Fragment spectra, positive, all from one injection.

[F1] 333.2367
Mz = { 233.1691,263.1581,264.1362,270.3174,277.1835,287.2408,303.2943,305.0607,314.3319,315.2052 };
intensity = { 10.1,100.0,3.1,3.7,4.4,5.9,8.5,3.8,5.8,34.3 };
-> Tentative composition C17H29N6O+. tR 865 s.

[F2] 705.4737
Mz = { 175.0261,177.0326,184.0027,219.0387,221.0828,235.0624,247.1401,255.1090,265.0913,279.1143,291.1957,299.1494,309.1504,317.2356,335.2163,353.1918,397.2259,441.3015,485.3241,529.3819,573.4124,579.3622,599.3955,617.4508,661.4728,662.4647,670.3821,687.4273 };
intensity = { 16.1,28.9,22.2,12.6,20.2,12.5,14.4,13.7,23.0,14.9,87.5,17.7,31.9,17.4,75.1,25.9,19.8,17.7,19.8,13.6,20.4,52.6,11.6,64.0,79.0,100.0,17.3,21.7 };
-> Tentative composition C37H69O12+. This scan alone may not settle the call. tR 867 s.

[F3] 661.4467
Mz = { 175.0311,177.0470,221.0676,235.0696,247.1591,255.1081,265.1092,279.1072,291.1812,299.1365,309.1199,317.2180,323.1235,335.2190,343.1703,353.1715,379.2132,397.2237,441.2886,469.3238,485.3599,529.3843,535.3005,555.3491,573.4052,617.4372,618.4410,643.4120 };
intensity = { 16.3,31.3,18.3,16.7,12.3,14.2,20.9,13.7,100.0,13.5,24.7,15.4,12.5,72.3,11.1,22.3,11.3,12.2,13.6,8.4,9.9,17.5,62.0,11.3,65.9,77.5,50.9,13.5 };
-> Tentative composition C35H65O11+. This scan alone may not settle the call. tR 870 s.

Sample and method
Source: Homo sapiens
Instrument: LTQ Orbitrap Velos
Preparation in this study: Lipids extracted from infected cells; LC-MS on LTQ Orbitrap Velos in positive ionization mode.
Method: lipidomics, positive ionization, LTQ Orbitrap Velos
Strain: 2B4
Dose: MOI 5
Time: 72 h post-infection
Treatment: icSARS-CoV delta ORF6 mutant infection
Material: cells
Project: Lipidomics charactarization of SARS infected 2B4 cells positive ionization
